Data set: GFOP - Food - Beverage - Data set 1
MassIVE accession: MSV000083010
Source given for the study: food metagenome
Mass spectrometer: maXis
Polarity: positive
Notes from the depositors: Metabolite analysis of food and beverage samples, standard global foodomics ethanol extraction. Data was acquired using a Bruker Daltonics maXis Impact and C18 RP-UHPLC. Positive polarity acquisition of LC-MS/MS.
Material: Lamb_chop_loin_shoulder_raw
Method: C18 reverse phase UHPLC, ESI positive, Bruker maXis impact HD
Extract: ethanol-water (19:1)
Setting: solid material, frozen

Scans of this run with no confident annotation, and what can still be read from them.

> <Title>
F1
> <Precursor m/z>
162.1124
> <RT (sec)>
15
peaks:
162.1122, 100 [C7H16NO3+ (precursor)]
160.1329, 8
103.0956, 5
103.0393, 64 [C4H7O3+]
102.0920, 80 [C5H12NO+]
101.0597, 4 [C5H9O2+]
85.0295, 39
60.0838, 9
58.0685, 6
Ion formula C7H16NO3+; adduct and structure open. Likely class: Organonitrogen compounds. A better scan would help confirm this.

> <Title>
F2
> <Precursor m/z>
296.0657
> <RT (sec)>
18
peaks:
296.0657, 22 [C8H20KNO6P+ (precursor)]
236.9922, 23 [C5H11KO6P+ from *CCOP(=O)([O-])OCC(O)CO]
230.1403, 4
169.0609, 3
166.9501, 6 [CH5KO5P+]
163.1151, 7
162.1137, 12
152.0312, 5
136.0477, 6
132.0765, 4
105.1095, 6
104.1075, 100 [C5H14NO+ choline]
98.0970, 3
86.0968, 22 [C5H12N+]
[M+K]+ of C8H20NO6P, probably Glycero-3-phosphocholine, C[N+](C)(C)CCOP(=O)([O-])OCC(O)CO. Likely class: Glycerophospholipids.
Chance of each structure for C8H20NO6P [M+K]+: 84% Glycero-3-phosphocholine, C[N+](C)(C)CCOP(=O)([O-])OCC(O)CO | 16% not listed

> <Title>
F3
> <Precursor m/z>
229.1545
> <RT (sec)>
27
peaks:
229.1544, 72 [C11H21N2O3+ (precursor)]
143.0911, 7
142.0865, 100 [C7H12NO2+]
124.0760, 4 [C7H10NO+]
114.0922, 3
114.0541, 11 [C5H8NO2+]
110.0723, 6
96.0812, 6 [C6H10N+]
70.0663, 14
[M]+ of C11H21N2O3; best candidate, uncertain: Tmap, CC(C(=O)N1CCCC1C(=O)[O-])[N+](C)(C)C.
Chance of each structure: 68% Tmap, CC(C(=O)N1CCCC1C(=O)[O-])[N+](C)(C)C as [M]+ | 3% C[N+](C)(C)CCC(=O)N1CCCC1C(=O)O as [M]+ (in silico) | 29% not listed

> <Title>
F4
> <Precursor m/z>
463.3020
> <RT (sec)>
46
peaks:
233.1576, 12
232.1556, 100 [C14H20N2O+•]
173.0797, 16
144.1001, 5
85.0292, 8 [C4H5O2+]
A weak lead: CAR 4:0, C11H21NO4, [2M+H]+. This ion alone may not settle the call.

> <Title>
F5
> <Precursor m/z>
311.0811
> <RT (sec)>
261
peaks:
311.0802, 26 [C12H15N4O4S+ (precursor)]
245.1038, 13 [C12H13N4O2+]
230.0786, 4
218.0221, 10 [C6H8N3O4S+ from *S(=O)(=O)Nc1cc(OC)nc(OC)n1]
173.0576, 6
157.0796, 7
156.0766, 100 [C6H10N3O2+ from *Nc1cc(OC)nc(OC)n1]
156.0112, 39 [C6H6NO2S+ from *S(=O)(=O)c1ccc(N)cc1]
155.0683, 8
154.0607, 8 [C6H8N3O2+ from *Nc1cc(OC)nc(OC)n1]
141.0519, 3
127.0496, 4 [C5H7N2O2+]
108.0446, 28 [C6H6NO+]
92.0497, 14 [C6H6N+ from *c1ccc(N)cc1]
[M+H]+ of C12H14N4O4S, probably Sulfadimethoxine, COc1cc(NS(=O)(=O)c2ccc(N)cc2)nc(OC)n1. Likely class: Benzene and substituted derivatives.
Chance of each structure for C12H14N4O4S [M+H]+: 79% Sulfadimethoxine, COc1cc(NS(=O)(=O)c2ccc(N)cc2)nc(OC)n1 | 9% sulphamoprine, COc1cc(OC)nc(NS(=O)(=O)c2ccc(N)cc2)n1 | 5% Sulfadoxine, COc1ncnc(NS(=O)(=O)c2ccc(N)cc2)c1OC | 7% not listed

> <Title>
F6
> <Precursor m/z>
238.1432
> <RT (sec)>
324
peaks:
238.1434, 19 [C13H20NO3+ (precursor)]
179.1271, 11
178.1227, 100 [C11H16NO+]
150.1267, 6 [C10H16N+]
149.0834, 4
148.0755, 14 [C9H10NO+]
137.0956, 5 [C9H13O+]
136.1115, 27 [C9H14N+]
136.0747, 4 [C8H10NO+]
121.0902, 6
119.0842, 4
109.0650, 9 [C7H9O+]
108.0815, 4 [C7H10N+]
C13H20NO3+; most likely C13H19NO3 as [M+H]+. No structure assigned.

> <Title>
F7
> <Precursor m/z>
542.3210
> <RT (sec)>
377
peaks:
542.3215, 9 [C26H50NNaO7P+ (precursor)]
485.2591, 3
484.2473, 8
483.2472, 28 [C23H41NaO7P+]
359.2541, 6 [C21H36NaO3+]
338.2751, 7
337.2733, 30 [C21H37O3+]
337.2285, 4
337.2004, 3
185.0767, 5
184.0729, 100
146.9822, 35 [C2H5NaO4P+]
128.0685, 3
125.0002, 3
109.1011, 3
Tentative composition C26H50NNaO7P+. Likely class: Glycerophospholipids.

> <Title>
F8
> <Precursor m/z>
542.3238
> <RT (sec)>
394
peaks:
542.3245, 16 [C28H49NO7P+ (precursor)]
524.3176, 3
258.1118, 4
185.0757, 7
184.0723, 100
125.0008, 6
104.1070, 19 [C5H14NO+]
86.0963, 4
Probably LPC 20:5, C28H48NO7P, as [M+H]+.

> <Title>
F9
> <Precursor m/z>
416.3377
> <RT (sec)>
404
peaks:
416.3366, 100 [C23H46NO5+ (precursor)]
339.2552, 6
337.2037, 4
237.2239, 3
219.2114, 3 [C16H27+]
204.1228, 3 [C9H18NO4+]
149.1327, 5 [C11H17+]
145.0479, 17
144.0995, 12
85.0290, 49 [C4H5O2+]
Tentative composition C23H46NO5+. A better scan would help confirm this.

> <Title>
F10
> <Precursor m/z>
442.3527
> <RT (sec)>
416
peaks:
442.3505, 100 [C25H48NO5+ (precursor)]
439.5063, 7
247.2388, 5
145.0497, 17 [C6H9O4+]
144.1043, 10
85.0290, 36 [C4H5O2+]
Tentative composition C25H48NO5+. Likely class: Fatty Acyls.

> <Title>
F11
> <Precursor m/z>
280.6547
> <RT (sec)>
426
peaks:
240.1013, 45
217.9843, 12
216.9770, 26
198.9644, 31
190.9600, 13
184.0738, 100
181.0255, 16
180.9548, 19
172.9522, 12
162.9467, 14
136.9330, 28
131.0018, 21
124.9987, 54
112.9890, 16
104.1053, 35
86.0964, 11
Reads as inorganic or metal-containing ion. A better scan would help confirm this.

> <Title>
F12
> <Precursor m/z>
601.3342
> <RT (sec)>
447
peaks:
343.3067, 5
342.3077, 27
341.3043, 100 [C21H41O3+]
184.0637, 4
155.0125, 13
A weak lead: LPI 18:0, C27H53O12P, [M+H]+.

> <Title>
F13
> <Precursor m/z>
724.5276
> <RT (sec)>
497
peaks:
721.5731, 6
598.5524, 3
588.5212, 3
587.5050, 6 [C38H67O4+]
584.5131, 9
583.5103, 23 [C39H67O3+]
391.2752, 4
390.2808, 8
389.2773, 4
388.2616, 10
363.2919, 13 [C26H37N+•]
359.2607, 8
338.2794, 12
337.2741, 77 [C21H37O3+]
336.2567, 9
335.2589, 58 [C21H35O3+]
306.2808, 6
279.2678, 3
185.0738, 5
184.0721, 100
146.9780, 5
137.1320, 4
133.0980, 5
125.0006, 4
121.1030, 4
109.1016, 6 [C8H13+]
97.0995, 5
95.0840, 6
Tentative composition C41H75NO7P+.

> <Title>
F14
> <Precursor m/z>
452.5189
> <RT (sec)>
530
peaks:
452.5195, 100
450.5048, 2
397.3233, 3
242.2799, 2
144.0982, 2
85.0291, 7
Tentative composition C31H66N+.

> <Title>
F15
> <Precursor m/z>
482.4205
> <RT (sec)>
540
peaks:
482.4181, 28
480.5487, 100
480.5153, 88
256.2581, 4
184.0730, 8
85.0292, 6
Ion formula C29H56NO4+; adduct and structure open. A better scan would help confirm this. Much of the strong signal is not assigned to this ion.

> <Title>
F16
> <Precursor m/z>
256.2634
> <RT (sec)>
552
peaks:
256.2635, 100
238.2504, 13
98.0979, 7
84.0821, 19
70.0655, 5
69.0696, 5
Ion formula C16H34NO+; adduct and structure open. A better scan would help confirm this.

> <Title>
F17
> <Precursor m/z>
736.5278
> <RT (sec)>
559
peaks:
736.5261, 22 [C42H75NO7P+ (precursor)]
678.4565, 12
677.4522, 28 [C39H66O7P+]
601.5186, 35 [C39H69O4+]
553.4622, 4
531.4782, 5 [C35H63O3+]
251.2371, 6 [C17H31O+]
185.0759, 6
184.0727, 100
146.9815, 20
Probably PC O-34:6, C42H74NO7P, as [M+H]+.

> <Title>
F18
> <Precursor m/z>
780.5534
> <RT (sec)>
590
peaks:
780.5527, 21 [C42H80NNaO8P+ (precursor)]
722.4824, 6
721.4787, 14 [C39H71NaO8P+]
598.4899, 6
597.4857, 14
575.5044, 7 [C37H67O4+]
185.0757, 6
184.0729, 100
146.9815, 19 [C2H5NaO4P+]
Tentative composition C42H80NNaO8P+. Likely class: Glycerophospholipids.

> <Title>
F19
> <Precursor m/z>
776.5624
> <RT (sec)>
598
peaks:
722.4821, 25
721.4782, 89
638.5549, 4
637.5536, 9 [C43H73O3+]
635.5399, 3
598.4889, 25
597.4863, 87
576.5084, 10
575.5037, 44 [C37H67O4+]
465.2397, 5 [C25H38O6P+]
390.2770, 5
389.3001, 3
388.2907, 5
387.2880, 20 [C25H39O3+]
185.0768, 6
184.0729, 100
164.9923, 5
146.9814, 93
86.0972, 8 [C5H12N+]
Tentative composition C45H79NO7P+.
